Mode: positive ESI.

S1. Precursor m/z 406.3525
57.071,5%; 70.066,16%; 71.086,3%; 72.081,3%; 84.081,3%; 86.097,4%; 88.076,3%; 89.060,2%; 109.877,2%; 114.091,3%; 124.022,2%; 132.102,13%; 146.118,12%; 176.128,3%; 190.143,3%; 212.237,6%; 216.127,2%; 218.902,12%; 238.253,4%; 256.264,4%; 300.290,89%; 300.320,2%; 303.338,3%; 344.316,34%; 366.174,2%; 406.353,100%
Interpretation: [M+H]+ of C22H47NO5; a weak lead is CCCCCCCCCCCCN(CCOCCO)CCOCCOCCO or something close to it. Class: Organonitrogen compounds. tR 4.3 min.
Chance of each structure for C22H47NO5 [M+H]+: CCCCCCCCCCCCN(CCOCCO)CCOCCOCCO (0.69); CCCCCCCCCCCCN(CCO)CCOCCOCCOCCO (0.03); other (0.28)
Assigned peaks: m/z 57.071 C4H9+; m/z 70.066 C4H8N+; m/z 86.097 C5H12N+; m/z 132.102 C6H14NO2+; m/z 146.118 C7H16NO2+; m/z 256.264 C16H34NO+; m/z 300.290 C18H38NO2+; m/z 344.316 C20H42NO3+; m/z 406.353 C22H48NO5+ precursor

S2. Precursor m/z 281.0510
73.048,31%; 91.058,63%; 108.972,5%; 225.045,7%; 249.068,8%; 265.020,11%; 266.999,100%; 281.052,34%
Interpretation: Likely siloxane background ion. tR 4.5 min.

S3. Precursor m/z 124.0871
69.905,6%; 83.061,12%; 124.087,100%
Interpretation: The ion is C6H10N3+. This scan alone may not settle the call. tR 4.5 min.
Assigned peaks: m/z 83.061 C4H7N2+; m/z 124.087 C6H10N3+ precursor

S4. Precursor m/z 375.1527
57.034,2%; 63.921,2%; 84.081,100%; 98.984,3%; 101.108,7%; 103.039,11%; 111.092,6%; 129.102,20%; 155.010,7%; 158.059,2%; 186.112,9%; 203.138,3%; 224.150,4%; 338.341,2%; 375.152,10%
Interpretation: Tentative formulas, best first: C17H24N2NaO6+ (score 0.09, explains 77%). Small ions: 129.102 C6H13N2O+, 111.092 C6H11N2+, 103.039 C4H7O3+, 101.108 C5H13N2+, 84.081 C5H10N+. Often a marker: 84.081 (lysine or pipecolate immonium); isomers are possible. tR 4.6 min.

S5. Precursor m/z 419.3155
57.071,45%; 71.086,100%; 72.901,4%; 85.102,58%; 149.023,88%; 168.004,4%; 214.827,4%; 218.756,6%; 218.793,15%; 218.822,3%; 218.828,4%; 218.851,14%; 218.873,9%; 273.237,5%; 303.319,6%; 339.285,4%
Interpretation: Ion C26H43O4+, likely [M+H]+ of C26H42O4; structure open. Class: Benzene and substituted derivatives. tR 4.8 min.
Chance of each structure for C26H42O4 [M+H]+: Diisononyl phthalate, CC(C)CCCCCCOC(=O)c1ccccc1C(=O)OCCCCCCC(C)C (0.30); Bis(3,5,5-trimethylhexyl) phthalate, CC(CCOC(=O)c1ccccc1C(=O)OCCC(C)CC(C)(C)C)CC(C)(C)C (0.05); bis(2,4-dimethylheptyl) benzene-1,2-dicarboxylate, CCCC(C)CC(C)COC(=O)c1ccccc1C(=O)OCC(C)CC(C)CCC (0.03); other (0.62)
Assigned peaks: m/z 57.071 C4H9+; m/z 71.086 C5H11+; m/z 85.102 C6H13+; m/z 149.023 C8H5O3+

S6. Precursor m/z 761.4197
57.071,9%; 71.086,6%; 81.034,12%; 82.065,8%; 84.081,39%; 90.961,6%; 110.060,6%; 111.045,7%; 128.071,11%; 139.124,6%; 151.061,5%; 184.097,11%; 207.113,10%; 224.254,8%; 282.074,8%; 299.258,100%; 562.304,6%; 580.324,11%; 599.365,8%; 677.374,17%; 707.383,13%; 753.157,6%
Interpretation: Small ions: 128.071 C6H10NO2+, 111.045 C6H7O2+, 110.060 C6H8NO+, 84.081 C5H10N+, 82.065 C5H8N+, 81.034 C5H5O+, 71.086 C5H11+, 57.071 C4H9+. Often a marker: 84.081 (lysine or pipecolate immonium); isomers are possible. tR 4.5 min.

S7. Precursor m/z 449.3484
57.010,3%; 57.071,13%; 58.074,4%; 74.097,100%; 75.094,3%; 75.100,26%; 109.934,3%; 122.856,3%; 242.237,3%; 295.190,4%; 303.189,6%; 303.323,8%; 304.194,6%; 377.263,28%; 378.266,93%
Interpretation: Small ions: 74.097 C4H12N+, 57.071 C4H9+. tR 5.0 min.

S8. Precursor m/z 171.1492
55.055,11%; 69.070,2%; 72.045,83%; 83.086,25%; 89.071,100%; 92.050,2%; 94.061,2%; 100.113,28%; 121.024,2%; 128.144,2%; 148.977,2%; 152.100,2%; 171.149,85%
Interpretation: Ion C9H19N2O+, likely [M+H]+ of C9H18N2O; structure open. tR 4.9 min.
Chance of each structure for C9H18N2O [M+H]+: 3-Cyclohexyl-1,1-dimethylurea, CN(C)C(=O)NC1CCCCC1 (0.28); other (0.72)
Assigned peaks: m/z 55.055 C4H7+; m/z 72.045 C3H6NO+; m/z 83.086 C6H11+; m/z 89.071 C3H9N2O+; m/z 100.113 C6H14N+; m/z 171.149 C9H19N2O+ precursor

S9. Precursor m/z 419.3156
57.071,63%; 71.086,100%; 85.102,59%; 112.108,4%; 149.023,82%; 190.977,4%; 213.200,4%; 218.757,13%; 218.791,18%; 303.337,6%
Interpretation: Ion C26H43O4+, likely [M+H]+ of C26H42O4; structure open. tR 4.4 min.
Chance of each structure for C26H42O4 [M+H]+: Diisononyl phthalate, CC(C)CCCCCCOC(=O)c1ccccc1C(=O)OCCCCCCC(C)C (0.30); Bis(3,5,5-trimethylhexyl) phthalate, CC(CCOC(=O)c1ccccc1C(=O)OCCC(C)CC(C)(C)C)CC(C)(C)C (0.05); bis(2,4-dimethylheptyl) benzene-1,2-dicarboxylate, CCCC(C)CC(C)COC(=O)c1ccccc1C(=O)OCC(C)CC(C)CCC (0.03); other (0.62)
Assigned peaks: m/z 57.071 C4H9+; m/z 71.086 C5H11+; m/z 85.102 C6H13+; m/z 149.023 C8H5O3+

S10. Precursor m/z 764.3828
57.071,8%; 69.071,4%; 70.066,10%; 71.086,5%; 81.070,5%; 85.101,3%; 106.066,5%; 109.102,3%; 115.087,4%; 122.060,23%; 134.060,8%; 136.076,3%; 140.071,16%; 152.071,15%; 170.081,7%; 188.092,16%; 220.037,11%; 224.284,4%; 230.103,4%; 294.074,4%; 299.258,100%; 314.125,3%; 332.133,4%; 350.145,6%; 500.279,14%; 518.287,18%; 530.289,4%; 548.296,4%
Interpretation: Small ions: 134.060 C8H8NO+, 122.060 C7H8NO+, 81.070 C6H9+, 71.086 C5H11+, 70.066 C4H8N+, 57.071 C4H9+. tR 5.0 min.

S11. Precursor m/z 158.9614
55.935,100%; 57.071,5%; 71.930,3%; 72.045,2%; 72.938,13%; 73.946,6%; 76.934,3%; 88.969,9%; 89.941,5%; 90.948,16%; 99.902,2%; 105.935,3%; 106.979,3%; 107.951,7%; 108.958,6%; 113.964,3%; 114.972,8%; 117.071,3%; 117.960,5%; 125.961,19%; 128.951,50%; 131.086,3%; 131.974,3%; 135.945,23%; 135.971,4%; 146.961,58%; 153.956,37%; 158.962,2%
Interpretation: Likely inorganic or metal-containing ion. tR 4.8 min.

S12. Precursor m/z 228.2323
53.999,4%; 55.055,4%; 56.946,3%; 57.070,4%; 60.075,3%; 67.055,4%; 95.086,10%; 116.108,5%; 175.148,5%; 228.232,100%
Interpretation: Ion C14H30NO+, likely [M+H]+ of C14H29NO; structure open. tR 4.5 min.
Chance of each structure for C14H29NO [M+H]+: NN-Dimethyllauramide, CCCCCCCCCCCC(=O)N(C)C (0.11); Tetradecanamide, CCCCCCCCCCCCCC(N)=O (0.08); other (0.81)
Assigned peaks: m/z 55.055 C4H7+; m/z 57.070 C4H9+; m/z 67.055 C5H7+; m/z 95.086 C7H11+; m/z 116.108 C6H14NO+; m/z 228.232 C14H30NO+ precursor

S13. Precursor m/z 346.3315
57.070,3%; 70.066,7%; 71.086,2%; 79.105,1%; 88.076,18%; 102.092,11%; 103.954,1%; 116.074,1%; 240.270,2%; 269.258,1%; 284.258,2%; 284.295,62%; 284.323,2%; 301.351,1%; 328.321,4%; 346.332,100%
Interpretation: [M+H]+ of C20H43NO3; a weak lead is 2-[2-(2-hydroxyethoxy)ethyl-tetradecylamino]ethanol, CCCCCCCCCCCCCCN(CCO)CCOCCO or something close to it. tR 4.7 min.
Chance of each structure for C20H43NO3 [M+H]+: 2-[2-(2-hydroxyethoxy)ethyl-tetradecylamino]ethanol, CCCCCCCCCCCCCCN(CCO)CCOCCO (0.53); other (0.47)
Assigned peaks: m/z 57.070 C4H9+; m/z 70.066 C4H8N+; m/z 88.076 C4H10NO+; m/z 102.092 C5H12NO+; m/z 284.295 C18H38NO+; m/z 328.321 C20H42NO2+; m/z 346.332 C20H44NO3+ precursor

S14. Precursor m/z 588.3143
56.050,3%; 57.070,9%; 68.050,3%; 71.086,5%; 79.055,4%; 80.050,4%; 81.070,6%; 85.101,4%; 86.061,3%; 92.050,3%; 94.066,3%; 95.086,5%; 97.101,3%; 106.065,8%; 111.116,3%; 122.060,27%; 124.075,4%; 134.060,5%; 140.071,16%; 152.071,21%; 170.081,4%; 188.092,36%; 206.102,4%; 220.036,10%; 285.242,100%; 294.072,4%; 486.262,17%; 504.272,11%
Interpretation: Ion formula probably C25H51NO12P+. tR 4.9 min.
Assigned peaks: m/z 57.070 C4H9+; m/z 71.086 C5H11+; m/z 81.070 C6H9+; m/z 85.101 C6H13+; m/z 95.086 C7H11+; m/z 106.065 C7H8N+; m/z 122.060 C7H8NO+; m/z 134.060 C8H8NO+; m/z 140.071 C7H10NO2+; m/z 152.071 C8H10NO2+; m/z 188.092 C8H14NO4+; m/z 206.102 C8H16NO5+; m/z 285.242 C17H33O3+; m/z 486.262 C24H41NO7P+; m/z 504.272 C24H43NO8P+

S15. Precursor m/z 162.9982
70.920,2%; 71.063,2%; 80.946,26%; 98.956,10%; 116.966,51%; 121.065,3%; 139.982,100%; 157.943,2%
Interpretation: Likely inorganic or metal-containing ion. tR 4.3 min.

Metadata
Organisms in the study include: Botrytis cinerea, Bacillus subtilis
Mass spectrometer: Q Exactive HF
Method: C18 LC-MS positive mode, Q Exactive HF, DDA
Title: Botrytis-Bacillus - Interaction
Keywords: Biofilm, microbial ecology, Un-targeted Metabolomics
